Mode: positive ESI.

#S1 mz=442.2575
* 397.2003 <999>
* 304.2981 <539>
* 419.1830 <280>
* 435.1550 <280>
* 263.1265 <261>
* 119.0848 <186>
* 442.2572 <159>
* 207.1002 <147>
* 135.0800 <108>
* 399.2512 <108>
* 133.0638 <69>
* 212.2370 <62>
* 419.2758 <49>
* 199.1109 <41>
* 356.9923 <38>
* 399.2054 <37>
Neutral losses: HNCO to 399.2512, C2H7N to 397.2003. By mass alone: 119.0848 C9H11+. Eluted at 71 s.

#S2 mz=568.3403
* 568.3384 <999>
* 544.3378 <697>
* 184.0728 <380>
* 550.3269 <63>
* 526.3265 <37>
A weak lead: LPC 22:6, C30H50NO7P, [M+H]+. Eluted at 74 s.

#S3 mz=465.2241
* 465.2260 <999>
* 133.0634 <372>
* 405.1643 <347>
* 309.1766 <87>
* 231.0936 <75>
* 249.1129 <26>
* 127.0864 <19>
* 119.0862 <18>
Best ion formula, uncertain: C26H34NaO6+. A better scan would help confirm this. Eluted at 76 s.
Assigned peaks: m/z 119.0862 C9H11+; m/z 133.0634 C9H9O+; m/z 249.1129 C14H17O4+; m/z 405.1643 C23H26NaO5+; m/z 465.2260 C26H34NaO6+ (precursor)

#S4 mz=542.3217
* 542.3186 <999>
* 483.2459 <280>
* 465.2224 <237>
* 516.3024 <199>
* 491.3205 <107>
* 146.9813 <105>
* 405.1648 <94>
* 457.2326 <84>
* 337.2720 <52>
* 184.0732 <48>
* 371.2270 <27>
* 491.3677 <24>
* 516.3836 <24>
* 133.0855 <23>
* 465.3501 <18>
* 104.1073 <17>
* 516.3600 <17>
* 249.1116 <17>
A weak lead: LPC 18:2, C26H50NO7P, [M+Na]+. This ion alone may not settle the call. Eluted at 76 s.
Assigned peaks: m/z 104.1073 C5H14NO+; m/z 146.9813 C2H5NaO4P+; m/z 249.1116 C14H17O4+; m/z 457.2326 C21H39NaO7P+; m/z 483.2459 C23H41NaO7P+; m/z 516.3024 C24H48NNaO7P+; m/z 542.3186 C26H50NNaO7P+ (precursor)

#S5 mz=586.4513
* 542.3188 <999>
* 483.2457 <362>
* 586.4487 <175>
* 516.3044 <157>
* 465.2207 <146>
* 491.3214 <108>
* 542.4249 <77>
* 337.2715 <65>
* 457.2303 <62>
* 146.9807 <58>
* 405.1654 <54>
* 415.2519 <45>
Best ion formula, uncertain: C29H64NO10+. A better scan would help confirm this. Some main peaks are unassigned, so the spectrum may be mixed. Eluted at 77 s.

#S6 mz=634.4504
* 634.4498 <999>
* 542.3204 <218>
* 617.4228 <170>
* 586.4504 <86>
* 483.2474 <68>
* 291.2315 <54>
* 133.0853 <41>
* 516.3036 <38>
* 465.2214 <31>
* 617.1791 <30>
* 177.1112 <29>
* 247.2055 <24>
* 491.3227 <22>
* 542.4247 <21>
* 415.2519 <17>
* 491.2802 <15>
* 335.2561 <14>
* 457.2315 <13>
Ion formula C33H64NO10+; adduct and structure open. Eluted at 77 s.

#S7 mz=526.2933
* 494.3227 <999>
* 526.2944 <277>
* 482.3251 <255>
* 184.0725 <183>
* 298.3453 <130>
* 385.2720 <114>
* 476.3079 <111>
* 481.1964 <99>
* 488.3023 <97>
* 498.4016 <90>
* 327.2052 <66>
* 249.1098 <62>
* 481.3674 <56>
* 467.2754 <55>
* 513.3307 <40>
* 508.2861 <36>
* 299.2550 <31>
Best ion formula, uncertain: C27H45NO7P+. A better scan would help confirm this. Some main peaks are unassigned, so the spectrum may be mixed. Eluted at 80 s.

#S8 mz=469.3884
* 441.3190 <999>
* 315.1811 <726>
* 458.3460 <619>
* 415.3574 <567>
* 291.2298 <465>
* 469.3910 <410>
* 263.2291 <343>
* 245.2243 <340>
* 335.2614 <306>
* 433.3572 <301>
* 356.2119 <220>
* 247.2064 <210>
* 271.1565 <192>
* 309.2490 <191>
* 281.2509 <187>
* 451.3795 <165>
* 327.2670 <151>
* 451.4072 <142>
Best ion formula, uncertain: C28H53O5+. A better scan would help confirm this. Some main peaks are unassigned, so the spectrum may be mixed. Eluted at 87 s.

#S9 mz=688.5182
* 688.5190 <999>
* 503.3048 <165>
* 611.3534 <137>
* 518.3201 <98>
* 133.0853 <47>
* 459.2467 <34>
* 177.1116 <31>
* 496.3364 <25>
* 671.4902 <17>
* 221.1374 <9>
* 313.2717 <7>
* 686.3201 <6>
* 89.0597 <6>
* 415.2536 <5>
Ion C34H74NO12+, likely [M+NH4]+ of C34H70O12; structure open. Eluted at 88 s.

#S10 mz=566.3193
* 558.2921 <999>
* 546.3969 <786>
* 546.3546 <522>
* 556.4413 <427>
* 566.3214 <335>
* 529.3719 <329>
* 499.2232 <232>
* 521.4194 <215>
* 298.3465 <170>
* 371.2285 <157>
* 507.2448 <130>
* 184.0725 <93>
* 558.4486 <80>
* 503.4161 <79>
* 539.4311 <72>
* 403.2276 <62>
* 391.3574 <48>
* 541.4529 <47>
Ion formula C28H50NNaO7P+; adduct and structure open. A better scan would help confirm this. Some main peaks are unassigned, so the spectrum may be mixed. Eluted at 90 s.

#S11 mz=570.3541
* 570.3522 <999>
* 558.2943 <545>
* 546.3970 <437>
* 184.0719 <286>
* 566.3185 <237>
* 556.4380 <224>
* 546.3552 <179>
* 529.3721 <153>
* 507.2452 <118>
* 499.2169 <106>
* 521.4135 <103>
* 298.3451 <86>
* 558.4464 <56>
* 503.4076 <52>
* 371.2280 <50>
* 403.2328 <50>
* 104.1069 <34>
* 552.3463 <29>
Best ion formula, uncertain: C30H53NO7P+. Some main peaks are unassigned, so the spectrum may be mixed. Eluted at 90 s.

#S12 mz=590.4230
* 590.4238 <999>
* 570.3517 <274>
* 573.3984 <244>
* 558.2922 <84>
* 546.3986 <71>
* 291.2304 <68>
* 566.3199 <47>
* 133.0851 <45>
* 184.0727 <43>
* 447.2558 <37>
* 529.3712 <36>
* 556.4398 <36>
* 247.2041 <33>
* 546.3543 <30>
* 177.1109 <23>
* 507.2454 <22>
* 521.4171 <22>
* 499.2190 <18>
Best ion formula, uncertain: C31H60NO9+. Eluted at 90 s.
Assigned peaks: m/z 184.0727 C9H12O4+•; m/z 247.2041 C17H27O+; m/z 291.2304 C19H31O2+; m/z 447.2558 C22H39O9+; m/z 529.3712 C29H53O8+; m/z 546.3986 C29H56NO8+; m/z 573.3984 C31H57O9+; m/z 590.4238 C31H60NO9+ (precursor)

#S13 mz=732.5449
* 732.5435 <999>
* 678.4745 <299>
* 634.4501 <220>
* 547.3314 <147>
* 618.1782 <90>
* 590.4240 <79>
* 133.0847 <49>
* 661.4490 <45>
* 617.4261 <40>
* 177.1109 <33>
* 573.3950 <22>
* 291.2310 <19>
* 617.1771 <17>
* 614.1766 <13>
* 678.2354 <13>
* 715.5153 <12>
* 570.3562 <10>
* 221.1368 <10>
Best ion formula, uncertain: C36H78NO13+. Eluted at 91 s.

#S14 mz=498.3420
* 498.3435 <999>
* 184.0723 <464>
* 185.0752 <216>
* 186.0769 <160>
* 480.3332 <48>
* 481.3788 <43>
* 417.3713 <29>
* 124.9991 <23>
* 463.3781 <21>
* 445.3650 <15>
Best ion formula, uncertain: C24H51NO7P+. The selected precursor is its M+2 isotope peak. Eluted at 92 s.

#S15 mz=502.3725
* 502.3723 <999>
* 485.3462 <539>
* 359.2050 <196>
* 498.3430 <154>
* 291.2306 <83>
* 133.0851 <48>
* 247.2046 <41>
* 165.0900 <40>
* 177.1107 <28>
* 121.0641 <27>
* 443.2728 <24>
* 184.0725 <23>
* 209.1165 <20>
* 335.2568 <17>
Ion C27H52NO7+, likely [M+NH4]+ of C27H48O7; structure open. Class: Benzene and substituted derivatives. Eluted at 93 s.
Ranked candidates for C27H48O7 [M+NH4]+: CCCCCCC(C)(C)c1ccc(OCCOCCOCCOCCOCCOCCO)cc1: 0.13; CCCCCCCCCc1ccc(OCCOCCOCCOCCOCCOCCO)cc1: 0.12; something else: 0.75
Assigned peaks: m/z 121.0641 C8H9O+; m/z 165.0900 C10H13O2+; m/z 247.2046 C17H27O+; m/z 359.2050 C18H31O7+; m/z 485.3462 C27H49O7+; m/z 502.3723 C27H52NO7+ (precursor)

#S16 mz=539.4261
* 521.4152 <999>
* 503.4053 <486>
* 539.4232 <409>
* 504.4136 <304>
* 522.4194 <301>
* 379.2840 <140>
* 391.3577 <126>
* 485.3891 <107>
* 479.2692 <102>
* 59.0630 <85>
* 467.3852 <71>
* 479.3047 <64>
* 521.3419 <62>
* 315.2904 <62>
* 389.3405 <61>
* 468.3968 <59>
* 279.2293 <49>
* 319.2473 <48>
Best ion formula, uncertain: C32H59O6+. Eluted at 95 s.
Ranked candidates for C32H58O6 [M+H]+: 13,20-dioxodotriacontanedioic acid, O=C(O)CCCCCCCCCCCC(=O)CCCCCCC(=O)CCCCCCCCCCCC(=O)O: 0.13; something else: 0.87
Assigned peaks: m/z 279.2293 C18H31O2+; m/z 315.2904 C19H39O3+; m/z 319.2473 C17H35O5+; m/z 379.2840 C23H39O4+; m/z 389.3405 C26H45O2+; m/z 391.3577 C26H47O2+; m/z 467.3852 C32H51O2+; m/z 503.4053 C32H55O4+; m/z 504.4136 C32H56O4+•; m/z 521.4152 C32H57O5+; m/z 539.4232 C32H59O6+ (precursor)

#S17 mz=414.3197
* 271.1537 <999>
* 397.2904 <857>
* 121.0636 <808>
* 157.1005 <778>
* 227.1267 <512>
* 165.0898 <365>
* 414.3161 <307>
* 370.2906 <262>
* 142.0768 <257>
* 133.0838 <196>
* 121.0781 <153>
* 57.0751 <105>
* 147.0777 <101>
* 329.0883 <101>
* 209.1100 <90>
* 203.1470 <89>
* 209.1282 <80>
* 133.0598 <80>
Best ion formula, uncertain: C23H44NO5+. Eluted at 97 s.
Assigned peaks: m/z 121.0636 C8H9O+; m/z 142.0768 C11H10+•; m/z 157.1005 C12H13+; m/z 165.0898 C10H13O2+; m/z 227.1267 C12H19O4+; m/z 271.1537 C14H23O5+; m/z 414.3161 C23H44NO5+ (precursor)

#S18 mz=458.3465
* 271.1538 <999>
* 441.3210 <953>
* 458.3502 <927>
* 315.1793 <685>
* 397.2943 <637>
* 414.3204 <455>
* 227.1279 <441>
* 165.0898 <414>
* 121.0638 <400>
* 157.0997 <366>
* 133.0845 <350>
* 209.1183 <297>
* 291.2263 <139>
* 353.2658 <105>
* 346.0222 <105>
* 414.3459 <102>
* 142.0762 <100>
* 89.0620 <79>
Neutral losses: NH3 to 441.3210. Ranked ion formulas (unconfirmed): C25H48NO6+ (85% of fragment height). Top candidate: [M+NH4]+ of C25H44O6. Assuming C25H48NO6+: main product ions: 441.3210 C25H45O6+, 414.3204 C23H44NO5+, 397.2943 C23H41O5+, 353.2658 C21H37O4+, 315.1793 C16H27O6+, 271.1538 C14H23O5+, 227.1279 C12H19O4+, 165.0898 C10H13O2+, 157.0997 C12H13+, 121.0638 C8H9O+. Eluted at 97 s.

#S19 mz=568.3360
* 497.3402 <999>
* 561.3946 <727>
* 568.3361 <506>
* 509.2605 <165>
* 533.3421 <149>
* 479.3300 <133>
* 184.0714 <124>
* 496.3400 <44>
Ion C28H52NNaO7P+, likely [M+Na]+ of C28H52NO7P; structure open. Class: Glycerophospholipids. A better scan would help confirm this. Eluted at 98 s.
Assigned peaks: m/z 496.3400 C24H51NO7P+; m/z 509.2605 C25H43NaO7P+; m/z 568.3361 C28H52NNaO7P+ (precursor)

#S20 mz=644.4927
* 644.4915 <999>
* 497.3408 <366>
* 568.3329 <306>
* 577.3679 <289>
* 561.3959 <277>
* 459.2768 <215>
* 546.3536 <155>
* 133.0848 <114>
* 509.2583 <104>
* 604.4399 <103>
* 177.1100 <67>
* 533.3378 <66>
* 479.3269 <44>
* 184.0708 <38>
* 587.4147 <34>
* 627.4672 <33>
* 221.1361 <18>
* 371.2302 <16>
Best ion formula, uncertain: C32H70NO11+. Some main peaks are unassigned, so the spectrum may be mixed. Eluted at 98 s.

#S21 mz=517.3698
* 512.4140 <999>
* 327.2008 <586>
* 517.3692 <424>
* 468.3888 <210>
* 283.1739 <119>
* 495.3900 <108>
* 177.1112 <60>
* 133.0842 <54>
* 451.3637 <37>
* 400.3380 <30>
Ion formula C26H54NaO8+; adduct and structure open. This ion alone may not settle the call. Some main peaks are unassigned, so the spectrum may be mixed. Eluted at 100 s.

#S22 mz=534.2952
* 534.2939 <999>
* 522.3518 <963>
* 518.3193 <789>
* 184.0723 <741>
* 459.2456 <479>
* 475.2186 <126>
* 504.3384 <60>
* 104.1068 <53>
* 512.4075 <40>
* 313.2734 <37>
Best ion formula, uncertain: C24H50KNO7P+. Some main peaks are unassigned, so the spectrum may be mixed. Eluted at 100 s.

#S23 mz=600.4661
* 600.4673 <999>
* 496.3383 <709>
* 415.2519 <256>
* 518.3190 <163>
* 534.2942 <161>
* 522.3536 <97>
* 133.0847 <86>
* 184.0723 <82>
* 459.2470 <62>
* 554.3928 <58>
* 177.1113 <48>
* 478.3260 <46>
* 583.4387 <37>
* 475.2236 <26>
Ion formula C30H66NO10+; adduct and structure open. Eluted at 101 s.

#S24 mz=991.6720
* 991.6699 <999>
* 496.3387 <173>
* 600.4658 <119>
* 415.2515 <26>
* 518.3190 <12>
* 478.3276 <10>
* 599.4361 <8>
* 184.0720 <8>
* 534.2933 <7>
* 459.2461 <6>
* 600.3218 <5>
A weak lead: LPC 16:0, C24H50NO7P, [2M+H]+. This ion alone may not settle the call. Eluted at 101 s.
Assigned peaks: m/z 184.0720 C5H15NO4P+; m/z 991.6699 C48H101N2O14P2+ (precursor)

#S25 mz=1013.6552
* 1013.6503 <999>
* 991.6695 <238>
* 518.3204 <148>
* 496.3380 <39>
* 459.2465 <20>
Best ion formula, uncertain: C48H100N2NaO14P2+. A better scan would help confirm this. Eluted at 101 s.

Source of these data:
Species: Homo sapiens
This injection: material: plasma
Data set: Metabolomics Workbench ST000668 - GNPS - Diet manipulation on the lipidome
Tags: Metabolomics Workbench, ST000668, MS analysis
Repository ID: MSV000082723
